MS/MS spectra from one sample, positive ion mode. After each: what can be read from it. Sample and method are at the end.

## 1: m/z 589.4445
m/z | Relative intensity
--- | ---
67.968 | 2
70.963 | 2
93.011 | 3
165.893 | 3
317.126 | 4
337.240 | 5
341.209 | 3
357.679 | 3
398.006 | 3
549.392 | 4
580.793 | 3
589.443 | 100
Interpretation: Best ion formula, uncertain: C36H61O6+. This scan alone may not settle the call. Eluted at 359 s.

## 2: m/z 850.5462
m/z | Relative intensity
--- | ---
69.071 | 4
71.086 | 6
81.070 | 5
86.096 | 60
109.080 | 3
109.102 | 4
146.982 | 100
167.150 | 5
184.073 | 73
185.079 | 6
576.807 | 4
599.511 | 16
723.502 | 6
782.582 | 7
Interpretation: By mass alone: 86.096 C5H12N+, 71.086 C5H11+. Eluted at 360 s.

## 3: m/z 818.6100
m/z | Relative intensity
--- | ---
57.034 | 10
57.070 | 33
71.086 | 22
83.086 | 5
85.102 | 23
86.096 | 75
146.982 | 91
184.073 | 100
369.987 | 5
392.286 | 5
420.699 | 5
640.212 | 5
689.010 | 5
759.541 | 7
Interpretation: By mass alone: 86.096 C5H12N+, 85.102 C6H13+, 83.086 C6H11+, 71.086 C5H11+, 57.070 C4H9+, 57.034 C3H5O+. Eluted at 362 s.

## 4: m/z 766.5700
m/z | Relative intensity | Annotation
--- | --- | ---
57.071 | 27 | C4H9+
67.055 | 6 | C5H7+
71.086 | 31 | C5H11+
81.070 | 7 | C6H9+
83.086 | 6 | C6H11+
85.102 | 11 | C6H13+
86.096 | 56 | C5H12N+
135.117 | 6 | C10H15+
146.982 | 100 | 
184.073 | 77 | C5H15NO4P+
264.270 | 9 | C18H34N+
427.898 | 6 | 
561.527 | 6 | 
707.507 | 8 | 
Interpretation: Best ion formula, uncertain: C44H81NO7P+. Class: Glycerophospholipids. Eluted at 363 s.

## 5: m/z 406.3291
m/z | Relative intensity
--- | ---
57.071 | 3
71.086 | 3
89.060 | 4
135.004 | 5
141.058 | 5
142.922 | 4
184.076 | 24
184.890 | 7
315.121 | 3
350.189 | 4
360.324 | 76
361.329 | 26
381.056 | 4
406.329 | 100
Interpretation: Precursor loses CH2O2 to 360.324. By mass alone: 89.060 C4H9O2+. Eluted at 364 s.

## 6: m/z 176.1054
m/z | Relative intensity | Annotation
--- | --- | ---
58.066 | 5 | C3H8N+
82.053 | 29 | 
88.022 | 20 | 
93.045 | 4 | 
94.053 | 10 | 
95.060 | 21 | 
107.968 | 14 | 
108.069 | 4 | 
119.050 | 4 | C8H7O+ (loss of C3H7N)
134.071 | 45 | 
135.079 | 100 | C9H11O+ (loss of C2H3N)
136.050 | 14 | 
136.087 | 6 | 
176.108 | 60 | C11H14NO+ precursor
Interpretation: Best ion formula, uncertain: C11H14NO+. Eluted at 364 s.

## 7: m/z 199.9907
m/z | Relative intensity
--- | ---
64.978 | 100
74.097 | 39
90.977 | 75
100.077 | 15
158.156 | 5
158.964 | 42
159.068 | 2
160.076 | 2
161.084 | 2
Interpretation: Likely inorganic or metal-containing ion. Eluted at 365 s.

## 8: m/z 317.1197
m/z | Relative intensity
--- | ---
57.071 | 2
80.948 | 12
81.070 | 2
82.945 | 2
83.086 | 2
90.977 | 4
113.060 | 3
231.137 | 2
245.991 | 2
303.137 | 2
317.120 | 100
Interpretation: Best ion formula, uncertain: C12H22NaO8+. Another ion of the same compound would help confirm this. Eluted at 366 s.

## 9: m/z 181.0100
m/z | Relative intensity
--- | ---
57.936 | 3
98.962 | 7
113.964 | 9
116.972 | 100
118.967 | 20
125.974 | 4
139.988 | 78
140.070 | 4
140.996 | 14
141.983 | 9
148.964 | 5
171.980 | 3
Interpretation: Likely inorganic or metal-containing ion. This scan alone may not settle the call. Eluted at 366 s.

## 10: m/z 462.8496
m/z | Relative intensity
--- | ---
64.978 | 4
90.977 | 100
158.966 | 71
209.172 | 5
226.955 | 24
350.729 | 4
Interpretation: Likely salt cluster ion: C4H8O10Cl2Na6K+. Eluted at 367 s.

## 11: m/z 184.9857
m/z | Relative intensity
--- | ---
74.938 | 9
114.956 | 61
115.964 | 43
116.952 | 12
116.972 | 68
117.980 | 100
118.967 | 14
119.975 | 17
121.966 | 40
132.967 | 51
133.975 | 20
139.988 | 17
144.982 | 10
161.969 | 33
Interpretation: Likely inorganic or metal-containing ion. Eluted at 368 s.

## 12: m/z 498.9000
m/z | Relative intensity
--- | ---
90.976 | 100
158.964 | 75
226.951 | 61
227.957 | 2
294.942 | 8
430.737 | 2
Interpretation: Likely salt cluster ion: C7H3O10F6Na6+. Eluted at 369 s.

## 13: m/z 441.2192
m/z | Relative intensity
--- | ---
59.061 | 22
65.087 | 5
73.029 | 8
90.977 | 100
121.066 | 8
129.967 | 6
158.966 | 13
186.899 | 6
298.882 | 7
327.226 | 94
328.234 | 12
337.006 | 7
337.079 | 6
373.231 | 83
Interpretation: By mass alone: 73.029 C3H5O2+, 59.061 C2H7N2+. Eluted at 371 s.

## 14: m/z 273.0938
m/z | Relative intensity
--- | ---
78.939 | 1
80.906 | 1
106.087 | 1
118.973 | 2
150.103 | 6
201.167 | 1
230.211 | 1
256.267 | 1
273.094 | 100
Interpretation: Best ion formula, uncertain: C10H18NaO7+. Another ion of the same compound would help confirm this. Eluted at 372 s.

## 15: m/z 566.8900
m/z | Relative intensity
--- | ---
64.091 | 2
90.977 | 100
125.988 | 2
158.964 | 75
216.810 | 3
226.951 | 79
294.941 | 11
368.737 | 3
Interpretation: Likely inorganic or metal-containing ion. Eluted at 372 s.

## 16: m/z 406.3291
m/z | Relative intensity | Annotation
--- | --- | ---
57.071 | 4 | C4H9+
59.955 | 3 | 
89.061 | 5 | 
90.977 | 7 | 
135.005 | 18 | 
184.075 | 4 | 
184.890 | 6 | 
360.323 | 76 | C22H43NNaO+ (loss of CH2O2)
361.333 | 15 | 
406.329 | 100 | C23H45NNaO3+ precursor
Interpretation: Best ion formula, uncertain: C23H45NNaO3+. Another ion of the same compound would help confirm this. Eluted at 374 s.

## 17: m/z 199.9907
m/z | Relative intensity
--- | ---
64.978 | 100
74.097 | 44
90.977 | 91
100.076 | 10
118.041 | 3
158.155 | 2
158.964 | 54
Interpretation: Likely inorganic or metal-containing ion. Eluted at 375 s.

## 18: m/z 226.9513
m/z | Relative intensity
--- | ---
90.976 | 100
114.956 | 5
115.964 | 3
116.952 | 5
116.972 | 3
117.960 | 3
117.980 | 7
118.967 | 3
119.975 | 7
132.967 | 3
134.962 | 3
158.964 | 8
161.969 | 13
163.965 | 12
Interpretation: Likely inorganic or metal-containing ion. Eluted at 375 s.

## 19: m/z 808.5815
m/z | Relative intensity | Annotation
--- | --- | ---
57.070 | 4 | C4H9+
67.054 | 6 | C5H7+
71.073 | 3 | 
71.086 | 5 | C5H11+
81.070 | 11 | C6H9+
86.096 | 48 | C5H12N+
95.085 | 10 | C7H11+
109.101 | 5 | C8H13+
146.982 | 100 | C2H5NaO4P+
184.073 | 50 | 
603.532 | 4 | 
625.514 | 15 | 
626.520 | 6 | 
749.509 | 5 | C41H75NaO8P+ (loss of C3H9N)
Interpretation: Best ion formula, uncertain: C44H84NNaO8P+. Eluted at 378 s.

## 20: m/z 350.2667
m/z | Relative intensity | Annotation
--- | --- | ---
86.097 | 7 | C5H12N+
87.015 | 5 | 
152.855 | 6 | 
304.260 | 90 | C18H35NNaO+ (loss of CH2O2)
305.268 | 25 | 
311.129 | 10 | 
350.267 | 100 | C19H37NNaO3+ precursor
Interpretation: Best ion formula, uncertain: C19H37NNaO3+. This scan alone may not settle the call. Eluted at 378 s.

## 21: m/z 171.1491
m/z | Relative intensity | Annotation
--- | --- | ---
55.055 | 2 | 
72.045 | 55 | C3H6NO+ (loss of C6H13N)
83.086 | 12 | C6H11+ (loss of C3H8N2O)
85.077 | 2 | 
86.061 | 2 | 
86.097 | 6 | C5H12N+ (loss of C4H7NO)
89.071 | 84 | C3H9N2O+ (loss of C6H10)
90.075 | 2 | 
90.977 | 5 | 
130.063 | 5 | 
155.065 | 2 | 
171.149 | 100 | C9H19N2O+ precursor
Interpretation: C9H19N2O+; most likely C9H18N2O as [M+H]+. No structure assigned. Eluted at 379 s.
Ranked candidates for C9H18N2O [M+H]+: 3-Cyclohexyl-1,1-dimethylurea, CN(C)C(=O)NC1CCCCC1, p=0.27 | none of these, p=0.73

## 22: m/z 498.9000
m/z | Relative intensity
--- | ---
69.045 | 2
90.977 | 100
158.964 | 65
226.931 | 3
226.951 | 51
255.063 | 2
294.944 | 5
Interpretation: Likely salt cluster ion: C7H3O10F6Na6+. Eluted at 380 s.

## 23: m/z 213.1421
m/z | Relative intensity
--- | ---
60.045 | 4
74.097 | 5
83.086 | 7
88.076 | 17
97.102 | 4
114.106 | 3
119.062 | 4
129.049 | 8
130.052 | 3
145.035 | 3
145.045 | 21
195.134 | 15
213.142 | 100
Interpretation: By mass alone: 97.102 C7H13+, 83.086 C6H11+, 74.097 C4H12N+. Eluted at 380 s.

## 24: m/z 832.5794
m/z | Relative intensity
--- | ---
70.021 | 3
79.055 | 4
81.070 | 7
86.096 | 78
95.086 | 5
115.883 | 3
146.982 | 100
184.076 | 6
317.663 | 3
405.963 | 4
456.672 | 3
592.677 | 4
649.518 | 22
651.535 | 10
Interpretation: Composition C48H83NO8P+; not identified further. This scan alone may not settle the call. Some main peaks are unassigned, so the spectrum may be mixed. Eluted at 381 s.

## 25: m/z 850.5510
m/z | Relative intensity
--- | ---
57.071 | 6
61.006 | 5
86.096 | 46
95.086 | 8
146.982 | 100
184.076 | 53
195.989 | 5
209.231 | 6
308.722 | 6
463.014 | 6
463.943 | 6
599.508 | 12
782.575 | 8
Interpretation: By mass alone: 95.086 C7H11+, 86.096 C5H12N+, 57.071 C4H9+. Eluted at 382 s.

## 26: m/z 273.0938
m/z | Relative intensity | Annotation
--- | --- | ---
55.055 | 1 | C4H7+
65.995 | 1 | 
88.076 | 1 | 
88.990 | 1 | 
90.977 | 1 | 
103.999 | 1 | 
115.952 | 1 | 
118.973 | 1 | 
150.105 | 5 | 
232.158 | 1 | 
273.094 | 100 | C10H18NaO7+ precursor
Interpretation: Best ion formula, uncertain: C10H18NaO7+. Another ion of the same compound would help confirm this. Eluted at 383 s.

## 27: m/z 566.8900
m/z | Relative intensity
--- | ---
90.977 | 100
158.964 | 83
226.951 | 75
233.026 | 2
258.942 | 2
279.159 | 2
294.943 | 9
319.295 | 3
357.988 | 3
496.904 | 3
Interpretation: Likely inorganic or metal-containing ion. Eluted at 383 s.

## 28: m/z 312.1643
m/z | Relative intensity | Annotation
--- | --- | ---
73.029 | 100 | C3H5O2+
89.060 | 37 | C4H9O2+
90.977 | 21 | 
91.055 | 4 | C7H7+
107.967 | 25 | 
117.056 | 3 | 
124.124 | 3 | 
133.086 | 24 | C6H13O3+
239.149 | 46 | C10H23O6+ (loss of C2H3NO2)
240.154 | 5 | 
267.146 | 4 | 
268.096 | 32 | 
278.864 | 3 | 
286.112 | 14 | 
Interpretation: C12H26NO8+; most likely C12H22O8 as [M+NH4]+. No structure assigned. Eluted at 385 s.
Ranked candidates for C12H22O8 [M+NH4]+: O=COCCOCCOCCOCCOCCOC=O (in silico), p=0.16 | O=C(O)CCOCCOCCOCCOCCC(=O)O, p=0.05 | none of these, p=0.79

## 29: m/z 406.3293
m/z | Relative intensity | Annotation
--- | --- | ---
115.077 | 4 | C6H11O2+
135.004 | 19 | 
150.129 | 4 | 
152.177 | 4 | 
153.956 | 4 | 
154.843 | 4 | 
203.067 | 5 | 
247.133 | 4 | 
287.915 | 4 | 
348.366 | 5 | 
360.323 | 76 | C22H43NNaO+ (loss of CH2O2)
361.333 | 25 | 
361.750 | 4 | 
406.329 | 100 | C23H45NNaO3+ precursor
Interpretation: Best ion formula, uncertain: C23H45NNaO3+. Another ion of the same compound would help confirm this. Eluted at 385 s.

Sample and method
Sample origin: Homo sapiens
Instrument: Q Exactive
Preparation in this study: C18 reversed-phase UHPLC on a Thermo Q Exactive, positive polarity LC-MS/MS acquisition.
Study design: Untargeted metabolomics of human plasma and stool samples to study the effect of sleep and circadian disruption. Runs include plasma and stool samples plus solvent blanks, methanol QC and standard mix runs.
Material: blood plasma
Method: C18 RP-UHPLC, positive mode, Q Exactive
Title: ONR HumanStudy
